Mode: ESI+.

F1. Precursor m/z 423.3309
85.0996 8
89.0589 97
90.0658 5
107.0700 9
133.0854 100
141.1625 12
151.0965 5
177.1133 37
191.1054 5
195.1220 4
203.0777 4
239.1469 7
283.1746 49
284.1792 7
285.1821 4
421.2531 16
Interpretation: [M+H]+ of C22H46O7; a weak lead is CCCCCCCCCCOCCOCCOCCOCCOCCOCCO or something close to it. Likely class: Organooxygen compounds. Confidence 0.61. Retention 3.9 min.
Ranked candidates for C22H46O7 [M+H]+: 61% CCCCCCCCCCOCCOCCOCCOCCOCCOCCO | 5% CCCCCC(CCC)COCCOCCOCCOCCOCCOCCO | 34% none of these
Peaks: m/z 283.1746 C12H27O7+ | m/z 195.1220 C8H19O5+ | m/z 191.1054 C12H15O2+ | m/z 151.0965 C6H15O4+ | m/z 141.1625 C10H21+ | m/z 133.0854 C6H13O3+ | m/z 107.0700 C4H11O3+ | m/z 89.0589 C4H9O2+

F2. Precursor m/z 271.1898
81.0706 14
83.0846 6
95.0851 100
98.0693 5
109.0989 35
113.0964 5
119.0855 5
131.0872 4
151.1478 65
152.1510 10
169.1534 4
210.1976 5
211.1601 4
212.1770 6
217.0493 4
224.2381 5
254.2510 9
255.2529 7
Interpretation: C15H27O4+; most likely C15H26O4 as [M+H]+. No structure assigned. A better scan would help confirm this. Confidence 0.88. Retention 4.0 min.
Peaks: m/z 151.1478 C11H19+ | m/z 119.0855 C9H11+ | m/z 113.0964 C7H13O+ | m/z 95.0851 C7H11+ | m/z 83.0846 C6H11+ | m/z 81.0706 C6H9+

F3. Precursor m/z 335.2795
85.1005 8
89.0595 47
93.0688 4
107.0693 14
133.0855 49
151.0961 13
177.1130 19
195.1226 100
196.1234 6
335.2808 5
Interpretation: [M+H]+ of C18H38O5; a weak lead is 2-[2-[2-(2-decoxyethoxy)ethoxy]ethoxy]ethanol, CCCCCCCCCCOCCOCCOCCOCCO or something close to it. Likely class: Organooxygen compounds. Confidence 0.54. Retention 4.0 min.
Ranked candidates for C18H38O5 [M+H]+: 54% 2-[2-[2-(2-decoxyethoxy)ethoxy]ethoxy]ethanol, CCCCCCCCCCOCCOCCOCCOCCO | 6% 2-[2-[2-[2-(3-methylnonoxy)ethoxy]ethoxy]ethoxy]ethanol, CCCCCCC(C)CCOCCOCCOCCOCCO | 3% 2-[2-[2-[2-(2-methylnonoxy)ethoxy]ethoxy]ethoxy]ethanol, CCCCCCCC(C)COCCOCCOCCOCCO | 37% none of these
Peaks: m/z 195.1226 C8H19O5+ | m/z 151.0961 C6H15O4+ | m/z 107.0693 C4H11O3+ | m/z 93.0688 C7H9+ | m/z 85.1005 C6H13+

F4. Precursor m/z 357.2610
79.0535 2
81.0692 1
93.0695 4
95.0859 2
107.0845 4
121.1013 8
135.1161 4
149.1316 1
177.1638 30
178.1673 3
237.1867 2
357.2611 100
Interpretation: [M+Na]+ of C18H38O5; a weak lead is 2-[2-[2-(2-decoxyethoxy)ethoxy]ethoxy]ethanol, CCCCCCCCCCOCCOCCOCCOCCO or something close to it. This ion alone may not settle the call. Confidence 0.50. Retention 4.0 min.
Peaks: m/z 357.2611 C18H38NaO5+ (precursor) | m/z 177.1638 C13H21+ | m/z 149.1316 C11H17+ | m/z 135.1161 C10H15+ | m/z 121.1013 C9H13+ | m/z 107.0845 C8H11+ | m/z 95.0859 C7H11+ | m/z 93.0695 C7H9+ | m/z 81.0692 C6H9+ | m/z 79.0535 C6H7+

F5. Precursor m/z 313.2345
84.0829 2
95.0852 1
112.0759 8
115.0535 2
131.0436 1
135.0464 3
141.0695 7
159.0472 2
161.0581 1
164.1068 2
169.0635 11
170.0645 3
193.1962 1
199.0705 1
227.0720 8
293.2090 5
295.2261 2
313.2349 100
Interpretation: The ion is C16H34NaO4+. This ion alone may not settle the call. Retention 4.0 min.

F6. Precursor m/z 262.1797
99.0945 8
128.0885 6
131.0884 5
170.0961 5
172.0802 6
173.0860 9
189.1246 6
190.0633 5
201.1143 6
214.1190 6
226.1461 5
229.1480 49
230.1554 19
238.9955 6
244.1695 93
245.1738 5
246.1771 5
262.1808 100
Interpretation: Ion formula probably C16H24NO2+. A better scan would help confirm this. Confidence 0.77. Retention 4.0 min.
Peaks: m/z 262.1808 C16H24NO2+ (precursor) | m/z 244.1695 C16H22NO+ loss of H2O

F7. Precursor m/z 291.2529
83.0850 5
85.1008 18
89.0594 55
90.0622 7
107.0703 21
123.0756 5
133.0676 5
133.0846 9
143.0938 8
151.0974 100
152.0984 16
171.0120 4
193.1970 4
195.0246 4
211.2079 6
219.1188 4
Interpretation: The ion is C16H35O4+. A better scan would help confirm this. Retention 4.0 min.

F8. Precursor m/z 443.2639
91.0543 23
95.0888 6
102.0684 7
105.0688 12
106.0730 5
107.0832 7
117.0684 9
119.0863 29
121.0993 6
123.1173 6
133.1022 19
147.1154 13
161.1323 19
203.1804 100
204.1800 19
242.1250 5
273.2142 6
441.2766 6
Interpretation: Ion formula probably C23H39O8+. A better scan would help confirm this. Retention 4.1 min.

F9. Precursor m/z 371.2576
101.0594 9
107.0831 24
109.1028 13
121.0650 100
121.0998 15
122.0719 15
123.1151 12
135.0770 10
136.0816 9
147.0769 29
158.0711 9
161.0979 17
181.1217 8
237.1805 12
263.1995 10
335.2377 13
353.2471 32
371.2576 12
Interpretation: The ion is C24H35O3+. A better scan would help confirm this. Confidence 0.95. Retention 4.1 min.
Peaks: m/z 371.2576 C24H35O3+ (precursor) | m/z 353.2471 C24H33O2+ loss of H2O | m/z 335.2377 C24H31O+ loss of 2 H2O | m/z 263.1995 C17H27O2+ | m/z 181.1217 C11H17O2+ | m/z 122.0719 C8H10O+• | m/z 121.0650 C8H9O+ | m/z 101.0594 C5H9O2+

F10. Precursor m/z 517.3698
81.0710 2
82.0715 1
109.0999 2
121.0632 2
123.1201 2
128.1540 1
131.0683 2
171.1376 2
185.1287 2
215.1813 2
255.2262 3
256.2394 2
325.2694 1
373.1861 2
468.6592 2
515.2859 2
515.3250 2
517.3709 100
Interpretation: The ion is C26H54NaO8+. This ion alone may not settle the call. Retention 4.6 min.

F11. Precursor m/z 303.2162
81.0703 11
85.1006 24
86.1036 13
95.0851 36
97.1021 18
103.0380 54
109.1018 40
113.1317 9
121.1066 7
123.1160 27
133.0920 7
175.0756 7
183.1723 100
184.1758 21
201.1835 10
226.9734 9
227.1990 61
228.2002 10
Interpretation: Ion formula probably C16H31O5+. The call may need more than this one scan. Confidence 0.68. Retention 4.6 min.
Ranked candidates for C16H30O5 [M+H]+: 12% 2-(2-dodecanoyloxyethoxy)acetic acid, CCCCCCCCCCCC(=O)OCCOCC(=O)O | 88% none of these
Peaks: m/z 227.1990 C14H27O2+ loss of C2H4O3 | m/z 201.1835 C12H25O2+ | m/z 123.1160 C9H15+ | m/z 113.1317 C8H17+ | m/z 109.1018 C8H13+ | m/z 103.0380 C4H7O3+ | m/z 95.0851 C7H11+ | m/z 85.1006 C6H13+ | m/z 81.0703 C6H9+

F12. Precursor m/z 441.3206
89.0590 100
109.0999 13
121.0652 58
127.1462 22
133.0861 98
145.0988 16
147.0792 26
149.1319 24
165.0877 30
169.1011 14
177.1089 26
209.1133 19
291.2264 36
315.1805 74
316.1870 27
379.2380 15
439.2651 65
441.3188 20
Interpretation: C25H45O6+; most likely C25H44O6 as [M+H]+. No structure assigned. A better scan would help confirm this. Confidence 0.92. Retention 4.6 min.
Ranked candidates for C25H44O6 [M+H]+: 21% CCCCCCC(C)(C)c1ccc(OCCOCCOCCOCCOCCO)cc1 | 20% CCCCCCCCCc1ccc(OCCOCCOCCOCCOCCO)cc1 | 59% none of these
Peaks: m/z 441.3188 C25H45O6+ (precursor) | m/z 315.1805 C16H27O6+ | m/z 169.1011 C13H13+ | m/z 149.1319 C11H17+ | m/z 147.0792 C10H11O+ | m/z 121.0652 C8H9O+ | m/z 109.0999 C8H13+

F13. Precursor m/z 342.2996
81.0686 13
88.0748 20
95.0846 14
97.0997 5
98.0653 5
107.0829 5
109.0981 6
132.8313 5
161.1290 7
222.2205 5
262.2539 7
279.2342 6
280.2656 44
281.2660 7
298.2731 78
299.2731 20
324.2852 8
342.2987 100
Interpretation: Ion formula probably C20H40NO3+. A better scan would help confirm this. Confidence 0.88. Retention 4.8 min.
Peaks: m/z 342.2987 C20H40NO3+ (precursor) | m/z 298.2731 C18H36NO2+ loss of C2H4O | m/z 222.2205 C15H28N+ | m/z 95.0846 C7H11+ | m/z 88.0748 C4H10NO+

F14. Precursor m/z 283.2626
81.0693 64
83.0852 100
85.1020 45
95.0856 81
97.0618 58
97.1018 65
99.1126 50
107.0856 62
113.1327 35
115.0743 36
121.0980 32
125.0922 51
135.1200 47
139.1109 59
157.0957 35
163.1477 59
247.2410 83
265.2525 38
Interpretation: The ion is C18H35O2+. Possibly formed in the source. Retention 4.9 min.

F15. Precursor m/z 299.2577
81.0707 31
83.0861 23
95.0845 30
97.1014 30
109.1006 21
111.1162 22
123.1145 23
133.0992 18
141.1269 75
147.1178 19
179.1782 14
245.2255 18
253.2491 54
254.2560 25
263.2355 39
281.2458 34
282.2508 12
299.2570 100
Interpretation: C18H35O3+; most likely C18H34O3 as [M+H]+. No structure assigned. Confidence 0.84. Retention 5.1 min.
Ranked candidates for C18H34O3 [M+H]+: 25% 10-Oxooctadecanoic acid, CCCCCCCCC(=O)CCCCCCCCC(=O)O | 5% FA 18:1+1O, CCCCCCCCC1OC1CCCCCCCC(=O)O | 70% none of these
Peaks: m/z 299.2570 C18H35O3+ (precursor) | m/z 281.2458 C18H33O2+ loss of H2O | m/z 263.2355 C18H31O+ loss of 2 H2O | m/z 245.2255 C18H29+ loss of 3 H2O | m/z 179.1782 C13H23+ | m/z 141.1269 C9H17O+ | m/z 111.1162 C8H15+ | m/z 109.1006 C8H13+ | m/z 97.1014 C7H13+ | m/z 95.0845 C7H11+ | m/z 83.0861 C6H11+

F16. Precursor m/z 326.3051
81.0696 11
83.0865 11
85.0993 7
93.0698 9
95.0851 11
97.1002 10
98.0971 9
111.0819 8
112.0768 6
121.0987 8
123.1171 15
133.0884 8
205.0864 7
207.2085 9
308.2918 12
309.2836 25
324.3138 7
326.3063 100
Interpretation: The ion is C20H40NO2+. Retention 5.3 min.

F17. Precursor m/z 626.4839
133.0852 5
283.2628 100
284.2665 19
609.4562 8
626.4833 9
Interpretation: C32H68NO10+; most likely C32H64O10 as [M+NH4]+. No structure assigned. Confidence 0.88. Retention 5.5 min.
Ranked candidates for C32H64O10 [M+NH4]+: 60% CCCCCCCCCCCCCCCC(=O)OCCOCCOCCOCCOCCOCCOCCOCCO | 40% none of these
Peaks: m/z 626.4833 C32H68NO10+ (precursor) | m/z 609.4562 C32H65O10+ loss of NH3 | m/z 283.2628 C18H35O2+ | m/z 133.0852 C6H13O3+

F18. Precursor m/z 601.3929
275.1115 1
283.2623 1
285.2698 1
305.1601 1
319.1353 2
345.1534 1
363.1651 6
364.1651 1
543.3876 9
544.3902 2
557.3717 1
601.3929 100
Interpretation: Likely CCCCCCCCCCCCCCCC(=O)OCCOCCOCCOCCOCCOCCOCC(=O)O or a close isomer (C30H58O10, [M+Na]+). Confidence 0.74. Retention 5.6 min.
Ranked candidates for C30H58O10 [M+Na]+: 74% CCCCCCCCCCCCCCCC(=O)OCCOCCOCCOCCOCCOCCOCC(=O)O | 26% none of these
Peaks: m/z 601.3929 C30H58NaO10+ (precursor) | m/z 363.1651 C16H27O9+ | m/z 319.1353 C12H24NaO8+ | m/z 305.1601 C14H25O7+ | m/z 283.2623 C18H35O2+ | m/z 275.1115 C12H19O7+

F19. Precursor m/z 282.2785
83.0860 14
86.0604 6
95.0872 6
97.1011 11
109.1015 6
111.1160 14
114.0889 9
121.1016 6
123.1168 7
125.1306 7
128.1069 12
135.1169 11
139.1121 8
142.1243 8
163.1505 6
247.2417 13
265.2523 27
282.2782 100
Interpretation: Probably FA 18:1 amide, C18H35NO, as [M+H]+. Confidence 0.77. Retention 5.8 min.
Peaks: m/z 282.2782 C18H36NO+ (precursor) | m/z 265.2523 C18H33O+ loss of NH3 | m/z 247.2417 C18H31+ loss of H2O + NH3 | m/z 139.1121 C9H15O+ | m/z 135.1169 C10H15+ | m/z 128.1069 C7H14NO+ | m/z 123.1168 C9H15+ | m/z 121.1016 C9H13+ | m/z 111.1160 C8H15+ | m/z 109.1015 C8H13+ | m/z 97.1011 C7H13+ | m/z 86.0604 C4H8NO+ | m/z 83.0860 C6H11+

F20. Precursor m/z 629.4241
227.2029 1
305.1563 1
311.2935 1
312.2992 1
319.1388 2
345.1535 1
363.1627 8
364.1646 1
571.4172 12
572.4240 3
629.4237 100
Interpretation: [M+Na]+ of C32H62O10; a weak lead is CCCCCCCCCCCCCCCCCC(=O)OCCOCCOCCOCCOCCOCCOCC(=O)O or something close to it. Confidence 0.51. Retention 6.3 min.
Ranked candidates for C32H62O10 [M+Na]+: 51% CCCCCCCCCCCCCCCCCC(=O)OCCOCCOCCOCCOCCOCCOCC(=O)O | 49% none of these
Peaks: m/z 629.4237 C32H62NaO10+ (precursor) | m/z 345.1535 C16H25O8+ | m/z 319.1388 C14H23O8+ | m/z 311.2935 C20H39O2+ | m/z 305.1563 C12H26NaO7+

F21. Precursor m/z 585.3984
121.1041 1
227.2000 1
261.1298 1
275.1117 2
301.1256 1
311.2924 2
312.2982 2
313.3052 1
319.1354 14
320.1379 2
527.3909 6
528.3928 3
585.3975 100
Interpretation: Likely CCCCCCCCCCCCCCCCCC(=O)OCCOCCOCCOCCOCCOCC(=O)O or a close isomer (C30H58O9, [M+Na]+). Confidence 0.71. Retention 6.3 min.
Ranked candidates for C30H58O9 [M+Na]+: 71% CCCCCCCCCCCCCCCCCC(=O)OCCOCCOCCOCCOCCOCC(=O)O | 29% none of these
Peaks: m/z 585.3975 C30H58NaO9+ (precursor) | m/z 319.1354 C12H24NaO8+ | m/z 311.2924 C20H39O2+ | m/z 301.1256 C12H22NaO7+ | m/z 275.1117 C12H19O7+ | m/z 261.1298 C10H22NaO6+ | m/z 227.2000 C14H27O2+

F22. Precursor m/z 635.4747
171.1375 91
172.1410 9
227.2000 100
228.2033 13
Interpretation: [M+H]+ of C34H66O10; a weak lead is CCCCCCCCCCCC(=O)OCCOCCOCCOCCOCCOCCOCCOC(=O)CCCCCCC or something close to it. Confidence 0.69. Retention 6.4 min.
Ranked candidates for C34H66O10 [M+H]+: 69% CCCCCCCCCCCC(=O)OCCOCCOCCOCCOCCOCCOCCOC(=O)CCCCCCC | 31% none of these
Peaks: m/z 227.2000 C14H27O2+ | m/z 171.1375 C10H19O2+

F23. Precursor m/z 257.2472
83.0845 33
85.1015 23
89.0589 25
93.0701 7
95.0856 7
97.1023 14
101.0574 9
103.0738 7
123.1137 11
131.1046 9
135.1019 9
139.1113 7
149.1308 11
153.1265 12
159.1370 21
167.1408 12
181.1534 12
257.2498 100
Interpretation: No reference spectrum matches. Candidate ion formulas, none certain: C16H33O2+ (score 0.83, explains 45%). If right, neutral C16H32O2, [M+H]+. If C16H33O2+: fragments: 159.1370 C9H19O2+, 139.1113 C9H15O+, 95.0856 C7H11+, 93.0701 C7H9+, 85.1015 C6H13+, 83.0845 C6H11+. Retention 6.4 min.

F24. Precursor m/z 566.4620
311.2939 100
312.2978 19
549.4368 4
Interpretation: Likely CCCCCCCCCCCCCCCCCC(=O)OCCOCCOCCOCCOCCOCCO or a close isomer (C30H60O8, [M+NH4]+). Confidence 0.72. Retention 6.4 min.
Ranked candidates for C30H60O8 [M+NH4]+: 72% CCCCCCCCCCCCCCCCCC(=O)OCCOCCOCCOCCOCCOCCO | 28% none of these
Peaks: m/z 549.4368 C30H61O8+ loss of NH3 | m/z 311.2939 C20H39O2+

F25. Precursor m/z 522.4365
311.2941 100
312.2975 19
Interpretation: The ion is C28H60NO7+. Some main peaks are unassigned, so the spectrum may be mixed. Retention 6.5 min.

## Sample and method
Organism or sample type: Homo sapiens
MS platform: maXis
Preparation in this study: Fecal samples extracted with ethanol; C18 reversed-phase UPLC on a Bruker maXis Impact, positive-mode LC-MS/MS.
Study design: Fecal samples from American Gut Project participants, a subset chosen for high or low plant consumption.
Sample metadata: extract: ethanol; material: feces; method: C18 RP-UPLC, Bruker maXis Impact, positive mode
Dataset: AGP high/low plant consumption subset
Repository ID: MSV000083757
